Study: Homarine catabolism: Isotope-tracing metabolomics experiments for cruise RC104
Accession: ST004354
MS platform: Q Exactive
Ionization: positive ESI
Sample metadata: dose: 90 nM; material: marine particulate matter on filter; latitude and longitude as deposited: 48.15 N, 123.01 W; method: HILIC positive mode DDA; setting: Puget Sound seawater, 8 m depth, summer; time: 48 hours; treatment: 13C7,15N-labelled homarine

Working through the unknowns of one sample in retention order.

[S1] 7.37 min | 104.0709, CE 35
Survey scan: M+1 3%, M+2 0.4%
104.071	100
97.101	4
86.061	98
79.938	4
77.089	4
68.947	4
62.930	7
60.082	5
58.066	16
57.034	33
Likely 3-aminoisobutanoic acid, CC(CN)C(=O)O (C4H9NO2, [M+H]+). (p = 0.79).
Annotated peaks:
- 57.034 = C3H5O+
- 58.066 = C3H8N+
- 60.082 = C3H10N+
- 86.061 = C4H8NO+
- 104.071 = C4H10NO2+ (precursor)
Ranked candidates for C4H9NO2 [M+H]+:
- 3-aminoisobutanoic acid, CC(CN)C(=O)O 0.79
- not listed 0.21

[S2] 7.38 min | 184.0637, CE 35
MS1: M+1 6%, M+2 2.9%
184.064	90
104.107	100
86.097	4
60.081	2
Likely choline sulfate, C[N+](C)(C)CCOS(=O)(=O)[O-] (C5H13NO4S, [M+H]+). Likely class: Organic sulfuric acids and derivatives. (p = 0.82).
Annotated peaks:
- 104.107 = C5H14NO+ choline
- 184.064 = C5H14NO4S+ (precursor)
Ranked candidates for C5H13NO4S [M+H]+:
- choline sulfate, C[N+](C)(C)CCOS(=O)(=O)[O-] 0.82
- not listed 0.18

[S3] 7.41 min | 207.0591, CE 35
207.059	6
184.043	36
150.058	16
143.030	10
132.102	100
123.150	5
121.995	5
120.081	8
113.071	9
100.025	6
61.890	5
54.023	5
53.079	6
Fragments with one fitting formula: 120.081 C8H10N+. The spectrum may be mixed.

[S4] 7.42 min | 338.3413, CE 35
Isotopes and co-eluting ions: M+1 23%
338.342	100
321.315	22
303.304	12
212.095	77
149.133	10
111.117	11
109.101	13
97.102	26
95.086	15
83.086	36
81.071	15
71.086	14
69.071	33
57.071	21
The ion is C22H44NO+. (p = 1.00).
Annotated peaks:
- 57.071 = C4H9+
- 69.071 = C5H9+
- 71.086 = C5H11+
- 81.071 = C6H9+
- 83.086 = C6H11+
- 95.086 = C7H11+
- 97.102 = C7H13+
- 109.101 = C8H13+
- 111.117 = C8H15+
- 149.133 = C11H17+
- 321.315 = C22H41O+
- 338.342 = C22H44NO+ (precursor)

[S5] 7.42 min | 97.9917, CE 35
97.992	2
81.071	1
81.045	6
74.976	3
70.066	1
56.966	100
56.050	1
Reads as inorganic or metal-containing ion. (p = 0.80)

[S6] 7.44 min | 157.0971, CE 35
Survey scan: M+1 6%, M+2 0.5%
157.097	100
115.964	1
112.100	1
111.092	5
Ion C7H13N2O2+, likely [M+H]+ of C7H12N2O2; structure open. (p = 0.85).
Annotated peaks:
- 111.092 = C6H11N2+
- 157.097 = C7H13N2O2+ (precursor)
Ranked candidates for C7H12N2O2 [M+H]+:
- 2-ethyl-1,4,5,6-tetrahydropyrimidine-6-carboxylic acid, CCC1=NCCC(C(=O)O)N1 0.09
- 4-Homoectoine, CC1=NCCCC(C(=O)O)N1 0.07
- 2-(3,4-dihydro-2H-pyrrol-5-ylamino)propanoic acid, CC(NC1=NCCC1)C(=O)O 0.05
- not listed 0.79

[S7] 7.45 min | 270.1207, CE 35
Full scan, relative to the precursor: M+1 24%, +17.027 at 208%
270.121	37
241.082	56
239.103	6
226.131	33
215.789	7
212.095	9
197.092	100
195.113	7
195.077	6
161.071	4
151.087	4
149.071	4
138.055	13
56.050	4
Neutral losses: CO2 to 226.131. Fragments with one fitting formula: 138.055 C7H8NO2+.

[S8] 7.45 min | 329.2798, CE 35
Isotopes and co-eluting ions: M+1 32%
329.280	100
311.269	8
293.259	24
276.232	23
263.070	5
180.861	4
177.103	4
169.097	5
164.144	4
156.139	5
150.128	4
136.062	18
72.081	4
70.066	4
Ion formula probably C18H37N2O3+. (p = 0.66).
Annotated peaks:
- 70.066 = C4H8N+
- 72.081 = C4H10N+
- 150.128 = C10H16N+
- 156.139 = C9H18NO+
- 164.144 = C11H18N+
- 169.097 = C8H13N2O2+
- 276.232 = C18H30NO+
- 293.259 = C18H33N2O+
- 329.280 = C18H37N2O3+ (precursor)

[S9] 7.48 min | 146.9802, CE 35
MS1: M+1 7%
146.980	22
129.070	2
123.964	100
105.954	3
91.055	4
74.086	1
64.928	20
Likely magnesium adduct ion: MgC2H4N2O2Cl+. (p = 0.69)

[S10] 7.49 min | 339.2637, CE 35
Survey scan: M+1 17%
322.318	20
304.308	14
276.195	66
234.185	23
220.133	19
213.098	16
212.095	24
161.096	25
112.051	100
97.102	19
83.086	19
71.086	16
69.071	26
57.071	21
Fragments with one fitting formula: 112.051 C4H6N3O+, 97.102 C7H13+, 83.086 C6H11+, 71.086 C5H11+.

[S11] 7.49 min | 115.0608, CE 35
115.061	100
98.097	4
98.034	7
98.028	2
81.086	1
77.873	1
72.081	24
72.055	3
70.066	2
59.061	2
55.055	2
Fragments with one fitting formula: 72.055 C2H6N3+. The spectrum may be mixed.

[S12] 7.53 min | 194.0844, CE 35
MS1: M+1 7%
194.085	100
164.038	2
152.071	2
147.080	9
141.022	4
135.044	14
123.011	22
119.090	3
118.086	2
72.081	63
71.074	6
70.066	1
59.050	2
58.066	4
Ion formula probably C7H16NO3S+. (p = 0.77).
Annotated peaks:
- 58.066 = C3H8N+
- 72.081 = C4H10N+
- 119.090 = C6H15S+
- 123.011 = C3H7O3S+
- 194.085 = C7H16NO3S+ (precursor)

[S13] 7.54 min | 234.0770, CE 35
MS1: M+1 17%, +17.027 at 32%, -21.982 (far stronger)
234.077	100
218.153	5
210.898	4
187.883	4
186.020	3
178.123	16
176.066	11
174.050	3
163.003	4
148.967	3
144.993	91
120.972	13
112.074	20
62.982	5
[M+Na]+ of C7H17NO4S; best candidate, uncertain: C[N+](C)(CCO)CCCS(=O)(=O)[O-]. Likely class: Organic sulfonic acids and derivatives. (p = 0.52).
Annotated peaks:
- 112.074 = C4H11NNaO+
- 144.993 = C3H6NaO3S+
- 163.003 = C3H8NaO4S+
- 234.077 = C7H17NNaO4S+ (precursor)
Ranked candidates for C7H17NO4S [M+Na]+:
- C[N+](C)(CCO)CCCS(=O)(=O)[O-] 0.52
- not listed 0.48

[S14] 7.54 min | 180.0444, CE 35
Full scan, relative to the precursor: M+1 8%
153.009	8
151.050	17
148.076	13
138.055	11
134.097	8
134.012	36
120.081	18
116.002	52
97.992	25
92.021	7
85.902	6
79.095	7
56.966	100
Likely calcium adduct ion: CaC6H10N3O+. (p = 0.77)

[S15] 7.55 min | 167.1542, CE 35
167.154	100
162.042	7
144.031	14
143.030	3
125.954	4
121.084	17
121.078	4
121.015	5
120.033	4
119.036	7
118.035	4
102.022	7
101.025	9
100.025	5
Ion formula probably C10H19N2+. A better scan would help confirm this. The spectrum may be mixed.

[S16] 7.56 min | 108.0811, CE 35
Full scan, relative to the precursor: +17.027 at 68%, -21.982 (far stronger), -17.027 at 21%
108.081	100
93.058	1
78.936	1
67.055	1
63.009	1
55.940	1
Ion formula probably C7H10N+.

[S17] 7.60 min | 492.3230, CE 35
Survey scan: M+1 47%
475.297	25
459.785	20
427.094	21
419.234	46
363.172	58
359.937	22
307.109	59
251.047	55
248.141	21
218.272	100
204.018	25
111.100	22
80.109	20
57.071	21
The ion is C28H47NO4P+. A better scan would help confirm this.

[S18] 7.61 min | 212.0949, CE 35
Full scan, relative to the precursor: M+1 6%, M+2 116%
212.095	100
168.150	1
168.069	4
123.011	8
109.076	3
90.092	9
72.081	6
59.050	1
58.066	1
The ion is C7H18NO4S+. Likely class: Organic sulfonic acids and derivatives. (p = 1.00).
Annotated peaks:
- 58.066 = C3H8N+
- 59.050 = C3H7O+
- 72.081 = C4H10N+
- 90.092 = C4H12NO+
- 123.011 = C3H7O3S+
- 168.069 = C5H14NO3S+
- 212.095 = C7H18NO4S+ (precursor)
Ranked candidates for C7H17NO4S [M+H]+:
- C[N+](C)(CCO)CCCS(=O)(=O)[O-] 0.30
- not listed 0.70

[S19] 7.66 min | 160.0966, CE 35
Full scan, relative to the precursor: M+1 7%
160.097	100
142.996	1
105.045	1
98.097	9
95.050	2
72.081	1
Ion C7H14NO3+, likely [M+H]+ of C7H13NO3; structure open. (p = 0.87).
Annotated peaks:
- 72.081 = C4H10N+
- 95.050 = C6H7O+
- 98.097 = C6H12N+
- 160.097 = C7H14NO3+ (precursor)
Ranked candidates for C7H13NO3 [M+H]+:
- Betonicine, C[N+]1(C)CC(O)CC1C(=O)[O-] 0.18
- 3-hydroxy-1,1-dimethylpyrrolidin-1-ium-2-carboxylate, C[N+]1(C)CCC(O)C1C(=O)[O-] 0.03
- not listed 0.79

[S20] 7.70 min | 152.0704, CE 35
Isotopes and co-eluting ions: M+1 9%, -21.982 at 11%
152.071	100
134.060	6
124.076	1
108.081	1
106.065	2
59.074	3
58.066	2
Ion C8H10NO2+, likely [M+H]+ of C8H9NO2; structure open. (p = 0.85).
Annotated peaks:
- 106.065 = C7H8N+
- 108.081 = C7H10N+
- 124.076 = C7H10NO+
- 134.060 = C8H8NO+
- 152.071 = C8H10NO2+ (precursor)

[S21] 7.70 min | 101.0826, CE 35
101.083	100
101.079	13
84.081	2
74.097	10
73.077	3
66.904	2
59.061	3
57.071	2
Fragments with one fitting formula: 84.081 C5H10N+, 73.077 C3H9N2+. Often a marker: 84.081 (lysine or pipecolate immonium); isomers are possible. The spectrum may be mixed.

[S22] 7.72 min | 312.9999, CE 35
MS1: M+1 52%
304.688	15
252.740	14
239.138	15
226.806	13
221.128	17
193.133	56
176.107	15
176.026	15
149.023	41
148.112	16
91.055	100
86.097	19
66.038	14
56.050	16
Fragments with one fitting formula: 91.055 C7H7+, 86.097 C5H12N+. Often a marker: 91.055 (benzyl or tropylium), 86.097 (leucine or isoleucine immonium); isomers are possible.

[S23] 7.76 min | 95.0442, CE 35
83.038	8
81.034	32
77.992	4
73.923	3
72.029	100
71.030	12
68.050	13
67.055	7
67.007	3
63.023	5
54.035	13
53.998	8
No confident match or formula. The spectrum may be mixed.

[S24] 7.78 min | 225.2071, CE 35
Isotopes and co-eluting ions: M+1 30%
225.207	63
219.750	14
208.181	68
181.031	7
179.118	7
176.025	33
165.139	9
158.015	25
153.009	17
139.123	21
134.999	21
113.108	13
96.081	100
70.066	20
Ion C12H25N4+, likely [M+H]+ of C12H24N4; structure open. (p = 0.89).
Annotated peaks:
- 70.066 = C4H8N+
- 96.081 = C6H10N+
- 113.108 = C6H13N2+
- 139.123 = C8H15N2+
- 165.139 = C10H17N2+
- 208.181 = C12H22N3+
- 225.207 = C12H25N4+ (precursor)
Ranked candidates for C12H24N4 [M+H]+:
- CC1CC2NC(C)NC3NC(C)CC(N1)C23 0.24
- 5,12-dimethyl-1,4,8,11-tetrazacyclotetradeca-4,11-diene, CC1=NCCNCCC(C)=NCCNCC1 0.15
- CC1CC2NC(C)CC3NC(C)CC(N1)N32 0.06
- not listed 0.55

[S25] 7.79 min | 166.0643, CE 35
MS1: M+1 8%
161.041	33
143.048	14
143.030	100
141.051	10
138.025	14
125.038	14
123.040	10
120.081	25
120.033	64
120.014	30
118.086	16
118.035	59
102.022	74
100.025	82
Fragments with one fitting formula: 118.086 C5H12NO2+.

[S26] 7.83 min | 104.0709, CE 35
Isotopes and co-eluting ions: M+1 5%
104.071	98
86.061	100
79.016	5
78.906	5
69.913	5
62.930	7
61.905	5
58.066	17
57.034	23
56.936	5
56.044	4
Likely 3-aminoisobutanoic acid, CC(CN)C(=O)O (C4H9NO2, [M+H]+). (p = 0.79).
Annotated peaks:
- 57.034 = C3H5O+
- 58.066 = C3H8N+
- 86.061 = C4H8NO+
- 104.071 = C4H10NO2+ (precursor)
Ranked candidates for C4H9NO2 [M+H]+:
- 3-aminoisobutanoic acid, CC(CN)C(=O)O 0.79
- not listed 0.21

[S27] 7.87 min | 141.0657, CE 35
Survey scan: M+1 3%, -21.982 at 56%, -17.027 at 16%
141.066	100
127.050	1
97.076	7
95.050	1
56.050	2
Ion C6H9N2O2+, likely [M+H]+ of C6H8N2O2; structure open. (p = 0.82).
Annotated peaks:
- 56.050 = C3H6N+
- 97.076 = C5H9N2+
- 127.050 = C5H7N2O2+
- 141.066 = C6H9N2O2+ (precursor)

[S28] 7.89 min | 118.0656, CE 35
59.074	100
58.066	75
The ion is C8H8N+. The spectrum may be mixed.

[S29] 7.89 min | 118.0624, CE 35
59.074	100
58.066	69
Ion formula probably C6H9NNa+. This ion alone may not settle the call. The spectrum may be mixed.
